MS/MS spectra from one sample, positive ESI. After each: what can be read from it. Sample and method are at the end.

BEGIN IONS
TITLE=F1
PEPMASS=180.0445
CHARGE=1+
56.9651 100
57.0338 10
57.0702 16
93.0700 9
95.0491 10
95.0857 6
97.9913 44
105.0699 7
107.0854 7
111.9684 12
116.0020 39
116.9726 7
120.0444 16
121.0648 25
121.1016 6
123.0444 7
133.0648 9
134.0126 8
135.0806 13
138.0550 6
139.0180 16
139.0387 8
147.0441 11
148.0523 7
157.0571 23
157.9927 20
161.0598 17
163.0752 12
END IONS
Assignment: Likely calcium adduct ion: CaC6H10N3O+. This scan alone may not settle the call. Eluted at 5.5 min.

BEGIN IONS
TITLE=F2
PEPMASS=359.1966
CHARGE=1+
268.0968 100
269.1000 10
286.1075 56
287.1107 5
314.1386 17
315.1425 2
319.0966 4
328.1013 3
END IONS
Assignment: Ion formula probably C20H27N2O4+. Some main peaks are unassigned, so the spectrum may be mixed. Eluted at 5.5 min.

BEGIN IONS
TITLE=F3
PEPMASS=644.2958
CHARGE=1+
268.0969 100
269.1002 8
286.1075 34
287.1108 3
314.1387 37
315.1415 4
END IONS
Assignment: Ranked ion formulas (unconfirmed): C32H48NNaO9P+, score 0.22. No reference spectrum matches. Eluted at 5.5 min.

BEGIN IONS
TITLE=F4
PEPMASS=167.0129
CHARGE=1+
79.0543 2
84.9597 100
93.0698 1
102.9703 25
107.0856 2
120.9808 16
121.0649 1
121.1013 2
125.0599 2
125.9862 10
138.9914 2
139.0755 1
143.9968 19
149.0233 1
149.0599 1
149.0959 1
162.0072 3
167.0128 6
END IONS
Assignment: Reads as inorganic or metal-containing ion. Eluted at 5.5 min.

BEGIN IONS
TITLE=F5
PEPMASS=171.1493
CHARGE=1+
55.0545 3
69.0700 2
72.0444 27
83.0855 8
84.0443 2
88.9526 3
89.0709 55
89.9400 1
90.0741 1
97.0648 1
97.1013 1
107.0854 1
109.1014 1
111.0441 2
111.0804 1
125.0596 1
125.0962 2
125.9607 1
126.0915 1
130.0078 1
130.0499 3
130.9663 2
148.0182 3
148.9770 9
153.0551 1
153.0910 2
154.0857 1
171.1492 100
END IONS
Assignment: Tentatively 3-Cyclohexyl-1,1-dimethylurea, CN(C)C(=O)NC1CCCCC1 (C9H18N2O, [M+H]+). Eluted at 5.6 min.
Ranked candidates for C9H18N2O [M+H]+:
3-Cyclohexyl-1,1-dimethylurea, CN(C)C(=O)NC1CCCCC1, p=63%
other, p=37%
Assigned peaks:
m/z 55.0545 C4H7+
m/z 72.0444 C3H6NO+ (C6H13N lost)
m/z 83.0855 C6H11+ (C3H8N2O lost)
m/z 89.0709 C3H9N2O+ (C6H10 lost)
m/z 171.1492 precursor

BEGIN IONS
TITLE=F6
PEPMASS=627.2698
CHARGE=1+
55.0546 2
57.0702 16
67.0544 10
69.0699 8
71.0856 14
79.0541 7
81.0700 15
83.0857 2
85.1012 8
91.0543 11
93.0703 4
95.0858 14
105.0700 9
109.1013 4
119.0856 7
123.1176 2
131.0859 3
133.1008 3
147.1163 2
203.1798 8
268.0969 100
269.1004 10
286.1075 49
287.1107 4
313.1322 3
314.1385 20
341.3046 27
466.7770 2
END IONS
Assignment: Composition C36H39N2O8+; not identified further. This scan alone may not settle the call. Eluted at 5.6 min.
Ranked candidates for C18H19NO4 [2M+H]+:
Coumarin 314, CCOC(=O)c1cc2cc3c4c(c2oc1=O)CCCN4CCC3, p=30%
other, p=70%
Assigned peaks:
m/z 57.0702 C4H9+
m/z 67.0544 C5H7+
m/z 69.0699 C5H9+
m/z 71.0856 C5H11+
m/z 79.0541 C6H7+
m/z 81.0700 C6H9+
m/z 85.1012 C6H13+
m/z 91.0543 C7H7+
m/z 95.0858 C7H11+
m/z 105.0700 C8H9+
m/z 119.0856 C9H11+
m/z 203.1798 C15H23+
m/z 268.0969 C16H14NO3+
m/z 286.1075 C16H16NO4+
m/z 314.1385 C18H20NO4+

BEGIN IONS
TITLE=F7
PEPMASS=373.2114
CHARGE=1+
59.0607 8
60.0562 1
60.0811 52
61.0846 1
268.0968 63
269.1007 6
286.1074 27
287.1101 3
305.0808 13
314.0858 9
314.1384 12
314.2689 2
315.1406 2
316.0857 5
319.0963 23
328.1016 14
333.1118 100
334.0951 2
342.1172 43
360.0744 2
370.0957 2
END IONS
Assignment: Losses from the precursor: C3H9N to 314.1384. Small ions: 60.0811 C3H10N+, 59.0607 C2H7N2+. Formula: undetermined. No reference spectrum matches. Eluted at 5.6 min.

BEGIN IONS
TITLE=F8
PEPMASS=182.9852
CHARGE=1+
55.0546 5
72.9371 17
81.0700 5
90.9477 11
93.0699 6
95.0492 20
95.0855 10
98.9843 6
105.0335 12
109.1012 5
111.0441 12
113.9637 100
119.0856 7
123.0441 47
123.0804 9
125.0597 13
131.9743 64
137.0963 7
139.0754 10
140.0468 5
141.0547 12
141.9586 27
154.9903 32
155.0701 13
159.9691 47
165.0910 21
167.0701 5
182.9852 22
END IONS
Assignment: Likely iron adduct ion: FeC5H7N2O2+. Eluted at 5.6 min.

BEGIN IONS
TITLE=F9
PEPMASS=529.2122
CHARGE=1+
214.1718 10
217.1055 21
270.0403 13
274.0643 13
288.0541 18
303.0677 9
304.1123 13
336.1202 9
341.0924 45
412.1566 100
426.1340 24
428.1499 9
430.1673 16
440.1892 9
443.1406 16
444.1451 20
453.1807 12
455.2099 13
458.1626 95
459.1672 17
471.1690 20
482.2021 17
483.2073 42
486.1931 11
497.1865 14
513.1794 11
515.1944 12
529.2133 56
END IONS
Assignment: Losses from the precursor: CH4O to 497.1865, CH2O2 to 483.2073. Ranked ion formulas (unconfirmed): C26H33N4O6S+, score 0.27. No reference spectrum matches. Eluted at 5.6 min.

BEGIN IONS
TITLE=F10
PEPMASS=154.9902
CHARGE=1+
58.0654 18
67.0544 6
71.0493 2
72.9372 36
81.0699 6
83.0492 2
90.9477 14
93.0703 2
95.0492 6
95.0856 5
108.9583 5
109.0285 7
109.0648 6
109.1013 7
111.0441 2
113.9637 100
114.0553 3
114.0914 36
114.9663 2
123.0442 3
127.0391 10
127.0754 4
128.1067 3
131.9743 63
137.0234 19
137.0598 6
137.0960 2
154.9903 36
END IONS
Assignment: Likely iron adduct ion: FeC4H7N2O+. Eluted at 5.6 min.

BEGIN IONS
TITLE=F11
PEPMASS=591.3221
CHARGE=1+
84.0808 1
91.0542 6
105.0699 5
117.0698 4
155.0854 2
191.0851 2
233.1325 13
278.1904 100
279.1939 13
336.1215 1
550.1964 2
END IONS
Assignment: Ion formula probably C38H43N2O4+. This scan alone may not settle the call. Eluted at 5.7 min.
Assigned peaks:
m/z 91.0542 C7H7+
m/z 105.0699 C8H9+
m/z 117.0698 C9H9+
m/z 233.1325 C18H17+
m/z 278.1904 C20H24N+

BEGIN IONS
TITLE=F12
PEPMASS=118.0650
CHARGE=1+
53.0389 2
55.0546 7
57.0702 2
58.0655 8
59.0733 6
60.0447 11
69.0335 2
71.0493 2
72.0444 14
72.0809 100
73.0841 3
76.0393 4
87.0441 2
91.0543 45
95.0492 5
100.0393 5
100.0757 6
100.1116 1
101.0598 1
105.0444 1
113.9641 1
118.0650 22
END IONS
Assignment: Ion formula probably C8H8N+. Eluted at 5.7 min.

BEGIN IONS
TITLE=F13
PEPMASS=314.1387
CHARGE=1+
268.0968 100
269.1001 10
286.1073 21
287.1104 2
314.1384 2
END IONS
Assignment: Tentatively Coumarin 314, CCOC(=O)c1cc2cc3c4c(c2oc1=O)CCCN4CCC3 (C18H19NO4, [M+H]+). Eluted at 5.7 min.
Ranked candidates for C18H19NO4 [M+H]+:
Coumarin 314, CCOC(=O)c1cc2cc3c4c(c2oc1=O)CCCN4CCC3, p=60%
other, p=40%
Assigned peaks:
m/z 268.0968 C16H14NO3+ (C2H6O lost)
m/z 286.1073 C16H16NO4+ (C2H4 lost)
m/z 314.1384 precursor

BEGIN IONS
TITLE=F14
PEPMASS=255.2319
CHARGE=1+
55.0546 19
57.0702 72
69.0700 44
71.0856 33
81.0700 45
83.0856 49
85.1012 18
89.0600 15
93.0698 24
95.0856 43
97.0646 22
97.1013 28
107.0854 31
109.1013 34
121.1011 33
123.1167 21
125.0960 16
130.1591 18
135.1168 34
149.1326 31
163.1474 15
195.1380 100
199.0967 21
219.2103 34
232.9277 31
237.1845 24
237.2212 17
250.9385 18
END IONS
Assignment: Composition C16H31O2+; not identified further. Eluted at 5.7 min.
Assigned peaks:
m/z 55.0546 C4H7+
m/z 57.0702 C4H9+
m/z 69.0700 C5H9+
m/z 71.0856 C5H11+
m/z 81.0700 C6H9+
m/z 83.0856 C6H11+
m/z 85.1012 C6H13+
m/z 93.0698 C7H9+
m/z 95.0856 C7H11+
m/z 97.0646 C6H9O+
m/z 97.1013 C7H13+
m/z 107.0854 C8H11+
m/z 109.1013 C8H13+
m/z 121.1011 C9H13+
m/z 123.1167 C9H15+
m/z 125.0960 C8H13O+
m/z 135.1168 C10H15+
m/z 219.2103 C16H27+ (2 H2O lost)
m/z 237.2212 C16H29O+ (H2O lost)

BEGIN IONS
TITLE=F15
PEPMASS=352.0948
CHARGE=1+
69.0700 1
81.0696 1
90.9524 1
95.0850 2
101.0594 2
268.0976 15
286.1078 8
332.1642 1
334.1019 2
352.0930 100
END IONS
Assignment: Likely Coumarin 314, CCOC(=O)c1cc2cc3c4c(c2oc1=O)CCCN4CCC3 (C18H19NO4, [M+K]+). Another ion of the same compound would help confirm this. Eluted at 5.8 min.
Assigned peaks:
m/z 69.0700 C5H9+
m/z 81.0696 C6H9+
m/z 95.0850 C7H11+
m/z 101.0594 C5H9O2+
m/z 268.0976 C16H14NO3+ from *C(=O)c1cc2cc3c4c(c2oc1=O)CCCN4CCC3
m/z 286.1078 C16H16NO4+ from *OC(=O)c1cc2cc3c4c(c2oc1=O)CCCN4CCC3
m/z 352.0930 precursor

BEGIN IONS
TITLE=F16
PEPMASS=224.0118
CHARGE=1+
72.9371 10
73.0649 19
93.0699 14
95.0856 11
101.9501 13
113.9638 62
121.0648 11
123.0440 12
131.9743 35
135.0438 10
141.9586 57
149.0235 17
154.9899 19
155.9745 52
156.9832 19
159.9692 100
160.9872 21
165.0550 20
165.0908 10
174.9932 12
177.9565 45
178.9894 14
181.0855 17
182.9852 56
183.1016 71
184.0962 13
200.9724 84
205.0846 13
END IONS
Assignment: Likely iron adduct ion: FeC7H10N3O2+. This scan alone may not settle the call. Eluted at 5.8 min.

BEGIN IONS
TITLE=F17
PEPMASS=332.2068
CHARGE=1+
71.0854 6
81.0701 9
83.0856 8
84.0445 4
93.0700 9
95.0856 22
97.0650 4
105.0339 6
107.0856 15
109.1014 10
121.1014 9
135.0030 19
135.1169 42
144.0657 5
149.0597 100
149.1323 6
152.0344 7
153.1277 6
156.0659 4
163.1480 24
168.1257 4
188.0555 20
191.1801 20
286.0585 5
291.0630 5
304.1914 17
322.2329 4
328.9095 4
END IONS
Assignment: Ranked ion formulas (unconfirmed): C16H30NO6+, score 0.70. Assuming C16H30NO6+: fragments: 191.1801 C14H23+, 188.0555 C7H10NO5+, 163.1480 C12H19+, 153.1277 C10H17O+, 152.0344 C7H6NO3+, 149.1323 C11H17+, 149.0597 C9H9O2+, 144.0657 C6H10NO3+, 135.1169 C10H15+, 121.1014 C9H13+, 109.1014 C8H13+, 107.0856 C8H11+, 105.0339 C7H5O+, 97.0650 C6H9O+, 95.0856 C7H11+, 93.0700 C7H9+, 83.0856 C6H11+, 81.0701 C6H9+, 71.0854 C5H11+. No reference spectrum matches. Eluted at 5.8 min.

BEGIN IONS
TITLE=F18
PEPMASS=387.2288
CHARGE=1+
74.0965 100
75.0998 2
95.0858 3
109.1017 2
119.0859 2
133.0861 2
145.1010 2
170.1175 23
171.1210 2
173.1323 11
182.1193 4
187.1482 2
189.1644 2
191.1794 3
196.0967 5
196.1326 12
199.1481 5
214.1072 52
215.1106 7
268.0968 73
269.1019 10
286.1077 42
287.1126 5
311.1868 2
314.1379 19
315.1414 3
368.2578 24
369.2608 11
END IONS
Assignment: Likely formula C22H30N2O4 ([M+H]+, ion C22H31N2O4+). Eluted at 5.8 min.
Assigned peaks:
m/z 74.0965 C4H12N+
m/z 170.1175 C9H16NO2+
m/z 173.1323 C13H17+
m/z 196.0967 C10H14NO3+
m/z 196.1326 C11H18NO2+
m/z 199.1481 C15H19+
m/z 214.1072 C10H16NO4+
m/z 286.1077 C16H16NO4+
m/z 314.1379 C18H20NO4+ (C4H11N lost)

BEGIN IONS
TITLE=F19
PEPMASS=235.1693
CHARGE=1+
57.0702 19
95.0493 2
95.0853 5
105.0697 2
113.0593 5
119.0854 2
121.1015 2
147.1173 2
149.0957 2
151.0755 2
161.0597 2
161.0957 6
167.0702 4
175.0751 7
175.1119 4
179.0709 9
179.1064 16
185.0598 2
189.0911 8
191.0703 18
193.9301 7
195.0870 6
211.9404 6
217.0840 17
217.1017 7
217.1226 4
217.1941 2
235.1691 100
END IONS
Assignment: Ion formula probably C15H23O2+. Eluted at 5.8 min.

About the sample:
Acquired on: Q Exactive
Preparation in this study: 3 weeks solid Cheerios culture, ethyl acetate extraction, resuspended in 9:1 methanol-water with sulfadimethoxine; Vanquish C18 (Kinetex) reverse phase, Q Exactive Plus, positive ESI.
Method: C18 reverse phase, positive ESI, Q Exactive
Run type: standard
Extract: ethyl acetate
Project: Chemical and Genetic Fungal Diversity
Keywords: LCMS, ALTERNARIA
